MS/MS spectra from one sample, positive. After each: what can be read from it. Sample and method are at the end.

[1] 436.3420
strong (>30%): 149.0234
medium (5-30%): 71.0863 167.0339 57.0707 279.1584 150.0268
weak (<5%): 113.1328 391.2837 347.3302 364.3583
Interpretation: Ion C26H46NO4+, likely [M+NH4]+ of C26H42O4; structure open. Likely class: Benzene and substituted derivatives. Estimated probability 0.92. Observed at 4.8 min.
Ranked candidates for C26H42O4 [M+NH4]+: Dinonyl phthalate, CCCCCCCCCOC(=O)c1ccccc1C(=O)OCCCCCCCCC (11%) | Octyl decyl phthalate, CCCCCCCCCCOC(=O)c1ccccc1C(=O)OCCCCCCCC (5%) | 1-O-heptyl 2-O-undecyl benzene-1,2-dicarboxylate, CCCCCCCCCCCOC(=O)c1ccccc1C(=O)OCCCCCCC (4%) | bis(2-ethylheptyl) benzene-1,2-dicarboxylate, CCCCCC(CC)COC(=O)c1ccccc1C(=O)OCC(CC)CCCCC (3%) | none of these (77%)
Assigned peaks: 57.0707 C4H9+ | 71.0863 C5H11+ | 149.0234 C8H5O3+ | 167.0339 C8H7O4+

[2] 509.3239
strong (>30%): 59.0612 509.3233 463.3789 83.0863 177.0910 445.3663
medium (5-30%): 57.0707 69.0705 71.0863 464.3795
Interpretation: The ion is C27H50KO6+. Another ion of the same compound would help confirm this. Observed at 4.8 min.

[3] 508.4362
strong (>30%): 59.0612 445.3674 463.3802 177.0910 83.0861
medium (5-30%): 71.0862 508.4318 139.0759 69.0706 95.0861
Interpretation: Tentative composition C31H58NO4+. This spectrum alone may not be enough to confirm it. Estimated probability 0.60. Observed at 4.8 min.
Assigned peaks: 69.0706 C5H9+ | 71.0862 C5H11+ | 83.0861 C6H11+ | 95.0861 C7H11+ | 139.0759 C8H11O2+ | 177.0910 C11H13O2+ | 445.3674 C29H49O3+ (loss of C2H9NO) | 463.3802 C29H51O4+ (loss of C2H7N)

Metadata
Sample origin: Homo sapiens
Preparation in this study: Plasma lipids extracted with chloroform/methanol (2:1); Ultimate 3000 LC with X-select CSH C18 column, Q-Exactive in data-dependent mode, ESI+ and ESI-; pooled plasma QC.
Extract: chloroform/methanol (2:1)
Material: plasma
Title: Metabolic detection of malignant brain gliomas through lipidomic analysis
Keywords: Malignant brain gliomas, Lipidomics
Repository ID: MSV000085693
